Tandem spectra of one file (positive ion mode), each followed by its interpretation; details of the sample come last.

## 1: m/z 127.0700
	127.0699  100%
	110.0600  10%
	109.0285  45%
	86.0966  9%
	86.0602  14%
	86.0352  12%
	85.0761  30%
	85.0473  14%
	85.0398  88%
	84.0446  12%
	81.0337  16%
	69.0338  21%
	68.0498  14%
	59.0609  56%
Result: Unassigned. Retention time: 2.7 min.

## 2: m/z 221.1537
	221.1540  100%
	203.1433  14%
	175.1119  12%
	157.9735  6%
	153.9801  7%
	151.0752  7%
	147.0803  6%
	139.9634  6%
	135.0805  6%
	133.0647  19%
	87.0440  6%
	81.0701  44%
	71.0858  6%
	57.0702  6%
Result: [M+H]+ of C14H20O2; best candidate, uncertain: 1-(4-ethoxyphenyl)-4-methylpentan-1-one, CCOc1ccc(C(=O)CCC(C)C)cc1. Confidence 0.69. Retention time: 2.3 min.
Peaks:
  221.1540 precursor
  203.1433 C14H19O+ loss of H2O
  175.1119 C12H15O+ loss of C2H6O
  151.0752 C9H11O2+ loss of C5H10
  147.0803 C10H11O+ loss of C4H10O
  135.0805 C9H11O+ loss of C5H10O
  133.0647 C9H9O+ loss of C5H12O
  87.0440 C4H7O2+
  81.0701 C6H9+
  71.0858 C5H11+
  57.0702 C4H9+
Possible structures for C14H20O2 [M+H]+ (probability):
  1-(4-ethoxyphenyl)-4-methylpentan-1-one, CCOc1ccc(C(=O)CCC(C)C)cc1 0.69
  other 0.31

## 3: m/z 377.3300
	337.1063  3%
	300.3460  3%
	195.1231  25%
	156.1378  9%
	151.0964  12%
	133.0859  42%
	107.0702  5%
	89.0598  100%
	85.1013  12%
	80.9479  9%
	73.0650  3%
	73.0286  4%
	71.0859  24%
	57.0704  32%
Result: Small ions: 133.0859 C6H13O3+, 107.0702 C4H11O3+, 89.0598 C4H9O2+, 85.1013 C6H13+, 71.0859 C5H11+, 57.0704 C4H9+. Retention time: 2.6 min.

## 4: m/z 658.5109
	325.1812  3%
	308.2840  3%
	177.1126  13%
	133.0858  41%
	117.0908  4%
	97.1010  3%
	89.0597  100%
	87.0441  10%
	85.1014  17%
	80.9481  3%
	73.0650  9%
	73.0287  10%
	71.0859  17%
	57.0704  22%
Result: [M+NH4]+ of C33H68O11; a weak lead is C13-Alcohol-10-ethoxylate, CCCCCCCCCCCCCOCCOCCOCCOCCOCCOCCOCCOCCOCCOCCO or something close to it. Confidence 0.52. Retention time: 2.5 min.
Peaks:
  177.1126 C8H17O4+
  133.0858 C6H13O3+
  89.0597 C4H9O2+
  87.0441 C4H7O2+
  85.1014 C6H13+
  73.0650 C4H9O+
  73.0287 C3H5O2+
  71.0859 C5H11+
  57.0704 C4H9+
Possible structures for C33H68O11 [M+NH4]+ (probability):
  C13-Alcohol-10-ethoxylate, CCCCCCCCCCCCCOCCOCCOCCOCCOCCOCCOCCOCCOCCOCCO 0.38
  CC(C)CCCCCCCCCCOCCOCCOCCOCCOCCOCCOCCOCCOCCOCCO 0.04
  other 0.58

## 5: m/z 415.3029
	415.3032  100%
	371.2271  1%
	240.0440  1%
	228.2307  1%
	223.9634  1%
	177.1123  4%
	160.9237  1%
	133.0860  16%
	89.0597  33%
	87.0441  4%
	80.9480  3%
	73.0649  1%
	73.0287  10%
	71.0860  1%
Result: [M+Na]+ of C21H44O6; a weak lead is 2-[2-[2-[2-(2-undecoxyethoxy)ethoxy]ethoxy]ethoxy]ethanol, CCCCCCCCCCCOCCOCCOCCOCCOCCO or something close to it. This ion alone may not settle the call. Confidence 0.56. Retention time: 2.4 min.
Peaks:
  415.3032 precursor
  87.0441 C4H7O2+
  73.0287 C3H5O2+

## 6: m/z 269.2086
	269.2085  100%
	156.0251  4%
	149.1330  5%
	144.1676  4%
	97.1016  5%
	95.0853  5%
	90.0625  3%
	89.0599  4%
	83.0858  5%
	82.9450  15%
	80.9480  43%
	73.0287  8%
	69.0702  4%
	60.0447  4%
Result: Small ions: 89.0599 C4H9O2+, 69.0702 C5H9+, 60.0447 C2H6NO+. Retention time: 2.2 min.

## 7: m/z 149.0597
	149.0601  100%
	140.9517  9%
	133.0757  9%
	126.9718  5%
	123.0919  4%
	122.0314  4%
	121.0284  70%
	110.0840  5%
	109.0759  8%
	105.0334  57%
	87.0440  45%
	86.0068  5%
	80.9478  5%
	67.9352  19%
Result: Likely formula C9H8O2 ([M+H]+, ion C9H9O2+). This scan alone may not settle the call. Confidence 0.85. Retention time: 2.0 min.
Peaks:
  149.0601 precursor
  121.0284 C7H5O2+ loss of C2H4
  105.0334 C7H5O+ loss of C2H4O
Possible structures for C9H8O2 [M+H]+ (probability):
  Vinyl benzoate, C=COC(=O)c1ccccc1 0.31
  other 0.69

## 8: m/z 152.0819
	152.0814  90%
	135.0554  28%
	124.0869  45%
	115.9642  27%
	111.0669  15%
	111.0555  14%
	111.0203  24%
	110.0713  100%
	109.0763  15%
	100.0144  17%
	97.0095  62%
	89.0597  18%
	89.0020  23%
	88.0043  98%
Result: Best ion formula, uncertain: C7H10N3O+. Retention time: 2.6 min.

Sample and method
Mass spectrometer: Q Exactive
This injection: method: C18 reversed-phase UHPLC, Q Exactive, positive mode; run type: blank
Title: EMP 500 Metabolomics
Keywords: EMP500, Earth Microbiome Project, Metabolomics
